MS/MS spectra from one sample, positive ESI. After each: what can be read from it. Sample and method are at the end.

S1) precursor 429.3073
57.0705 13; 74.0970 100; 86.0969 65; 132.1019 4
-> Formula candidates: C21H41N4O5+ (score 0.46, explains 59%). Low-mass fragments fit 86.0969 C5H12N+, 74.0970 C4H12N+. Possible markers: 86.0969 (leucine or isoleucine immonium). Eluted at 2.7 min.

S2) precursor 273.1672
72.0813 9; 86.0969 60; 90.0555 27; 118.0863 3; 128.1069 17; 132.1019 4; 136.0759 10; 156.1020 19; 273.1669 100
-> Low-mass fragments fit 136.0759 C8H10NO+, 128.1069 C7H14NO+, 86.0969 C5H12N+, 72.0813 C4H10N+. Possible markers: 136.0759 (tyrosine immonium), 86.0969 (leucine or isoleucine immonium). Eluted at 2.3 min.

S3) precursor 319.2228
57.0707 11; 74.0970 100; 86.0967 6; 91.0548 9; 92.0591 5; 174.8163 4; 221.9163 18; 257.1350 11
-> Formula candidates: C15H31N2O5+ (score 0.41, explains 45%). Low-mass fragments fit 91.0548 C7H7+, 86.0967 C5H12N+, 74.0970 C4H12N+. Eluted at 2.0 min.

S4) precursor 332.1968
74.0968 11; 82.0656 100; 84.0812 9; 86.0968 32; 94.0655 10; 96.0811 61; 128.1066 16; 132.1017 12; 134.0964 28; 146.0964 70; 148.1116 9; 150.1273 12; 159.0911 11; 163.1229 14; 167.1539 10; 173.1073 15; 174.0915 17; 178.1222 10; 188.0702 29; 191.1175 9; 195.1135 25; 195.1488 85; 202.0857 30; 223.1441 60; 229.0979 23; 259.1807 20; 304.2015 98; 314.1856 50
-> Ion C18H26N3O3+, likely [M+H]+ of C18H25N3O3; structure open. Estimated probability 0.85. Eluted at 2.9 min.
Peak assignments: 74.0968 = C4H12N+; 82.0656 = C5H8N+; 84.0812 = C5H10N+; 86.0968 = C5H12N+; 94.0655 = C6H8N+; 96.0811 = C6H10N+; 128.1066 = C7H14NO+; 132.1017 = C6H14NO2+; 134.0964 = C9H12N+; 146.0964 = C10H12N+; 148.1116 = C10H14N+; 150.1273 = C10H16N+; 159.0911 = C10H11N2+; 163.1229 = C10H15N2+; 167.1539 = C10H19N2+; 173.1073 = C11H13N2+; 174.0915 = C11H12NO+; 178.1222 = C11H16NO+; 188.0702 = C11H10NO2+; 191.1175 = C11H15N2O+; 195.1135 = C10H15N2O2+; 195.1488 = C11H19N2O+; 202.0857 = C12H12NO2+; 223.1441 = C12H19N2O2+; 229.0979 = C13H13N2O2+; 259.1807 = C16H23N2O+ loss of C2H3NO2; 304.2015 = C17H26N3O2+ loss of CO

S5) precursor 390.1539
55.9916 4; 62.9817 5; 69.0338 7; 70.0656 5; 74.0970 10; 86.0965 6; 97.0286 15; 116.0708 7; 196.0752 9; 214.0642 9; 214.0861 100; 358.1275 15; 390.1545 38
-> Losses from the precursor: CH4O to 358.1275. Low-mass fragments fit 116.0708 C5H10NO2+, 97.0286 C5H5O2+, 86.0965 C5H12N+, 74.0970 C4H12N+, 69.0338 C4H5O+. Eluted at 1.8 min.

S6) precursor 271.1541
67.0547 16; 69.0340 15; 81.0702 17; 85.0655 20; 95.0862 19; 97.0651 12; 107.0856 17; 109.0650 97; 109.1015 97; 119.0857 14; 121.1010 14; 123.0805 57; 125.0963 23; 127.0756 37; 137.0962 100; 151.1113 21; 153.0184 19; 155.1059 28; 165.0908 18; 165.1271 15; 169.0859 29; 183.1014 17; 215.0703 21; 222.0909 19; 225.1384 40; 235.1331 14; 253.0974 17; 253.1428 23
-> Losses from the precursor: 2 H2O to 235.1331, C6H10O4 to 125.0963, C6H10O5 to 109.1015. Low-mass fragments fit 137.0962 C9H13O+, 127.0756 C7H11O2+, 125.0963 C8H13O+, 123.0805 C8H11O+, 121.1010 C9H13+, 119.0857 C9H11+, 109.1015 C8H13+, 109.0650 C7H9O+, 107.0856 C8H11+, 97.0651 C6H9O+, 95.0862 C7H11+, 81.0702 C6H9+, 69.0340 C4H5O+, 67.0547 C5H7+. Eluted at 2.7 min.

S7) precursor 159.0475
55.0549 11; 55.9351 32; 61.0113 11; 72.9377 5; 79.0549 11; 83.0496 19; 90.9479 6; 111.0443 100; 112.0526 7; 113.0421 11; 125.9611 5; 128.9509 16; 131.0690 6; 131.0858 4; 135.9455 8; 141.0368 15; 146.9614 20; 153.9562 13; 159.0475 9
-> Ion C7H11O2S+, likely [M+H]+ of C7H10O2S; structure open. Estimated probability 0.81. Eluted at 2.1 min.
Peak assignments: 55.0549 = C4H7+; 61.0113 = C2H5S+ loss of C5H6O2; 79.0549 = C6H7+ loss of CH4O2S; 83.0496 = C5H7O+ loss of C2H4OS; 111.0443 = C6H7O2+ loss of CH4S; 113.0421 = C6H9S+ loss of CH2O2; 141.0368 = C7H9OS+ loss of H2O; 159.0475 = C7H11O2S+ precursor

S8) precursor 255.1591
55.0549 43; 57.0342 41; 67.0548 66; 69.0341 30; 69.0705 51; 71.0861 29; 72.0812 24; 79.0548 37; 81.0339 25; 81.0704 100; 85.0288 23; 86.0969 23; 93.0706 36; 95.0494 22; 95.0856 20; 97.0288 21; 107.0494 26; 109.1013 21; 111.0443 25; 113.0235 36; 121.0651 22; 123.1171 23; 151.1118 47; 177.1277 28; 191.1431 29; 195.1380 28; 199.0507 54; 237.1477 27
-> Losses from the precursor: C2H4O2 to 195.1380, CH2O2 + H2O to 191.1431, C5H8O4 to 123.1171, C6H10O4 to 109.1013. Low-mass fragments fit 151.1118 C10H15O+, 123.1171 C9H15+, 121.0651 C8H9O+, 113.0235 C5H5O3+, 111.0443 C6H7O2+, 109.1013 C8H13+, 107.0494 C7H7O+, 97.0288 C5H5O2+, 95.0856 C7H11+, 95.0494 C6H7O+, 93.0706 C7H9+, 86.0969 C5H12N+, 85.0288 C4H5O2+, 81.0704 C6H9+, 81.0339 C5H5O+, 79.0548 C6H7+, 72.0812 C4H10N+, 71.0861 C5H11+, 69.0341 C4H5O+, 67.0548 C5H7+. Eluted at 3.0 min.

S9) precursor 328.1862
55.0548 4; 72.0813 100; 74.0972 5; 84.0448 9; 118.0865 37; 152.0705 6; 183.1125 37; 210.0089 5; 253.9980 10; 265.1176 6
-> Ion C15H26N3O5+, likely [M+H]+ of C15H25N3O5; structure open. Estimated probability 0.90. Eluted at 1.7 min.
Chance of each structure: CC(C)C(NC(=O)C(NC(=O)C1CCC(=O)N1)C(C)C)C(=O)O as [M+H]+ (in silico) (19%); Glu-Val-Val, CC(C)C(NC(=O)C(NC(=O)C(N)CCC(=O)O)C(C)C)C(=O)O as [M+H-H2O]+ (11%); other (70%)
Peak assignments: 55.0548 = C4H7+; 72.0813 = C4H10N+; 74.0972 = C4H12N+; 84.0448 = C4H6NO+; 118.0865 = C5H12NO2+; 152.0705 = C8H10NO2+; 183.1125 = C9H15N2O2+

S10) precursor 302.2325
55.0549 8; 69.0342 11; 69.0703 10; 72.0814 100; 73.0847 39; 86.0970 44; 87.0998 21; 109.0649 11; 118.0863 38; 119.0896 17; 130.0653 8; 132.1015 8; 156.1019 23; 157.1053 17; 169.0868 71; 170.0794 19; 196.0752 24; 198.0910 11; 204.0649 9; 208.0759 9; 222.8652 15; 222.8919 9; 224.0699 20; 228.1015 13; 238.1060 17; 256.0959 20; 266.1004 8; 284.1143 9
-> Ion C16H32NO4+, likely [M+H]+ of C16H31NO4; structure open. Some main peaks are unassigned, so the spectrum may be mixed. Eluted at 3.0 min.

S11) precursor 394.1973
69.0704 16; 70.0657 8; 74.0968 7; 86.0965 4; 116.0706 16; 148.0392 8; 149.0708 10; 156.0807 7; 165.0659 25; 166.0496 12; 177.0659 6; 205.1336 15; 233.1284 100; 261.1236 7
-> Tentative composition C19H28N3O6+. Estimated probability 0.79. Eluted at 2.7 min.
Peak assignments: 69.0704 = C5H9+; 70.0657 = C4H8N+; 74.0968 = C4H12N+; 86.0965 = C5H12N+; 116.0706 = C5H10NO2+; 148.0392 = C8H6NO2+; 149.0708 = C8H9N2O+; 156.0807 = C11H10N+; 165.0659 = C8H9N2O2+; 166.0496 = C8H8NO3+; 177.0659 = C9H9N2O2+; 205.1336 = C12H17N2O+; 233.1284 = C13H17N2O2+; 261.1236 = C14H17N2O3+

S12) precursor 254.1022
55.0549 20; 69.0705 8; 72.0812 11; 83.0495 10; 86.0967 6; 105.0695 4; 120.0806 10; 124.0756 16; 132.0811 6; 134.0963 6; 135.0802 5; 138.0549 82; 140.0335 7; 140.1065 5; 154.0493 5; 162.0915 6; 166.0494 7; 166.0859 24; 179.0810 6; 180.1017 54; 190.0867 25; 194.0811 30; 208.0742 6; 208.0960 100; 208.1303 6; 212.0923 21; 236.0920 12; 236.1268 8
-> Ion C12H16NO5+, likely [M+H]+ of C12H15NO5; structure open. Estimated probability 0.96. Eluted at 2.4 min.
Peak assignments: 55.0549 = C4H7+; 69.0705 = C5H9+; 72.0812 = C4H10N+; 83.0495 = C5H7O+; 86.0967 = C5H12N+; 105.0695 = C8H9+; 120.0806 = C8H10N+; 124.0756 = C7H10NO+; 132.0811 = C9H10N+; 134.0963 = C9H12N+; 135.0802 = C9H11O+; 138.0549 = C7H8NO2+; 140.1065 = C8H14NO+; 154.0493 = C7H8NO3+; 162.0915 = C10H12NO+ loss of C2H4O4; 166.0494 = C8H8NO3+ loss of C4H8O2; 166.0859 = C9H12NO2+ loss of C3H4O3; 180.1017 = C10H14NO2+ loss of C2H2O3; 190.0867 = C11H12NO2+ loss of CH2O2 + H2O; 194.0811 = C10H12NO3+ loss of C2H4O2; 212.0923 = C10H14NO4+ loss of C2H2O; 236.0920 = C12H14NO4+ loss of H2O

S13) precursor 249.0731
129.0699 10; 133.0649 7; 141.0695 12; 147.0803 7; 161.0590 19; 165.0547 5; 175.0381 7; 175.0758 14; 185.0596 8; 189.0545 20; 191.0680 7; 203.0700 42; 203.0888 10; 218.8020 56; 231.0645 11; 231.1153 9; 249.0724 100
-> Composition C11H14NaO5+; not identified further. Another ion of the same compound would help confirm this. Eluted at 1.9 min.

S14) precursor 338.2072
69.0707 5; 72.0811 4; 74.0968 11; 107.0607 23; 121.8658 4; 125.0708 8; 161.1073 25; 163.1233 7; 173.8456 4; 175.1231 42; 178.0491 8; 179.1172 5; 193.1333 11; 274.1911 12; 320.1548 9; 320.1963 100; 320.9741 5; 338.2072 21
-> Ion C17H28N3O4+, likely [M+H]+ of C17H27N3O4; structure open. Estimated probability 0.83. Eluted at 1.9 min.
Peak assignments: 69.0707 = C5H9+; 72.0811 = C4H10N+; 74.0968 = C4H12N+; 107.0607 = C6H7N2+; 125.0708 = C6H9N2O+; 161.1073 = C10H13N2+; 163.1233 = C10H15N2+; 175.1231 = C11H15N2+; 193.1333 = C11H17N2O+; 274.1911 = C16H24N3O+ loss of CH2O2 + H2O; 338.2072 = C17H28N3O4+ precursor

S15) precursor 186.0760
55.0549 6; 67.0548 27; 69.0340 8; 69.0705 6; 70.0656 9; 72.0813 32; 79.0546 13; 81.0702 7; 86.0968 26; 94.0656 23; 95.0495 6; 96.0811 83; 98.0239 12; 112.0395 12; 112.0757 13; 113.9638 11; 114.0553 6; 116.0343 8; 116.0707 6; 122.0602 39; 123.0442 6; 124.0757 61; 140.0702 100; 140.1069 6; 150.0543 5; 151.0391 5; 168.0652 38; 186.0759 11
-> Ion C8H12NO4+, likely [M+H]+ of C8H11NO4; structure open. Estimated probability 0.82. Eluted at 1.7 min.
Peak assignments: 55.0549 = C4H7+; 67.0548 = C5H7+; 69.0340 = C4H5O+; 69.0705 = C5H9+; 70.0656 = C4H8N+; 72.0813 = C4H10N+; 79.0546 = C6H7+; 81.0702 = C6H9+; 86.0968 = C5H12N+ loss of C3O4; 94.0656 = C6H8N+ loss of C2H4O4; 95.0495 = C6H7O+ loss of C2H5NO3; 96.0811 = C6H10N+ loss of C2H2O4; 98.0239 = C4H4NO2+ loss of C4H8O2; 112.0395 = C5H6NO2+ loss of C3H6O2; 112.0757 = C6H10NO+ loss of C2H2O3; 114.0553 = C5H8NO2+ loss of C3H4O2; 116.0343 = C4H6NO3+ loss of C4H6O; 116.0707 = C5H10NO2+ loss of C3H2O2; 122.0602 = C7H8NO+ loss of CH2O2 + H2O; 123.0442 = C7H7O2+ loss of CH5NO2; 124.0757 = C7H10NO+ loss of CH2O3; 140.0702 = C7H10NO2+ loss of CH2O2; 150.0543 = C8H8NO2+ loss of 2 H2O; 151.0391 = C8H7O3+ loss of H2O + NH3; 168.0652 = C8H10NO3+ loss of H2O; 186.0759 = C8H12NO4+ precursor

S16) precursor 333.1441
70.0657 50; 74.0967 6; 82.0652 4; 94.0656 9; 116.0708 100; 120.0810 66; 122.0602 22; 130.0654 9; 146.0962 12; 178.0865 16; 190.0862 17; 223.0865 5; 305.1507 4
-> [M+H]+ of C17H20N2O5; a weak lead is CC(=O)C(=O)NC(Cc1ccccc1)C(=O)N1CCCC1C(=O)O or something close to it. Estimated probability 0.69. Eluted at 2.8 min.
Chance of each structure for C17H20N2O5 [M+H]+: CC(=O)C(=O)NC(Cc1ccccc1)C(=O)N1CCCC1C(=O)O (69%); other (31%)
Peak assignments: 70.0657 = C4H8N+; 74.0967 = C4H12N+; 82.0652 = C5H8N+; 94.0656 = C6H8N+; 116.0708 = C5H10NO2+; 120.0810 = C8H10N+; 122.0602 = C7H8NO+; 130.0654 = C9H8N+; 146.0962 = C10H12N+; 178.0865 = C10H12NO2+; 190.0862 = C11H12NO2+; 223.0865 = C14H11N2O+; 305.1507 = C16H21N2O4+ loss of CO

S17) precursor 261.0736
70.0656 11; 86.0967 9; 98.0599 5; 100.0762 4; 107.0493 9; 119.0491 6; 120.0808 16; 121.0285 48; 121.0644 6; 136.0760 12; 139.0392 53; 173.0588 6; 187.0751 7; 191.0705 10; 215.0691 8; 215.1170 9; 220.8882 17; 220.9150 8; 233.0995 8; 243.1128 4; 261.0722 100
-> Losses from the precursor: CH2O2 to 215.0691. Low-mass fragments fit 139.0392 C7H7O3+, 119.0491 C8H7O+, 107.0493 C7H7O+, 100.0762 C5H10NO+, 98.0599 C5H8NO+, 86.0967 C5H12N+, 70.0656 C4H8N+. Possible markers: 86.0967 (leucine or isoleucine immonium), 70.0656 (proline immonium). Eluted at 2.2 min.

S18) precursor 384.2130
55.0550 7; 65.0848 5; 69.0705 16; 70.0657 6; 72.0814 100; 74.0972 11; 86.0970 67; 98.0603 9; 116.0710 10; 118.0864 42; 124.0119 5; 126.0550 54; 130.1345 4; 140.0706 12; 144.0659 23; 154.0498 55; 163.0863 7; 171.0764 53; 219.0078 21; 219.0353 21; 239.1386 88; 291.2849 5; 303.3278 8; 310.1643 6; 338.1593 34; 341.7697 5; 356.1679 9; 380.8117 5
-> Tentative composition C18H30N3O6+. Estimated probability 0.82. Eluted at 2.8 min.
Peak assignments: 55.0550 = C4H7+; 69.0705 = C5H9+; 70.0657 = C4H8N+; 72.0814 = C4H10N+; 74.0972 = C4H12N+; 86.0970 = C5H12N+; 98.0603 = C5H8NO+; 116.0710 = C5H10NO2+; 118.0864 = C5H12NO2+; 126.0550 = C6H8NO2+; 130.1345 = C6H16N3+; 140.0706 = C7H10NO2+; 144.0659 = C6H10NO3+; 154.0498 = C7H8NO3+; 163.0863 = C9H11N2O+; 171.0764 = C7H11N2O3+; 239.1386 = C12H19N2O3+

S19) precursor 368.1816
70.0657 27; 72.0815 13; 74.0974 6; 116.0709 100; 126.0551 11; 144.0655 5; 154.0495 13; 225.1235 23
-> Ion C17H26N3O6+, likely [M+H]+ of C17H25N3O6; structure open. Estimated probability 0.79. Eluted at 2.3 min.
Peak assignments: 70.0657 = C4H8N+; 72.0815 = C4H10N+; 74.0974 = C4H12N+; 116.0709 = C5H10NO2+; 126.0551 = C6H8NO2+; 144.0655 = C6H10NO3+; 154.0495 = C7H8NO3+; 225.1235 = C11H17N2O3+

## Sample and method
Organisms in the study include: Botrytis cinerea, Bacillus subtilis
Mass spectrometer: Q Exactive HF
Study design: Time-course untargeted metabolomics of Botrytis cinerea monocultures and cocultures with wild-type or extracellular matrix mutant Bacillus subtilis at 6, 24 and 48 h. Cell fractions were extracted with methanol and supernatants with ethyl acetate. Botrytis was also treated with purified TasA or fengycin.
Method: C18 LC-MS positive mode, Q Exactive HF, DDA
Data set: Botrytis-Bacillus - Interaction
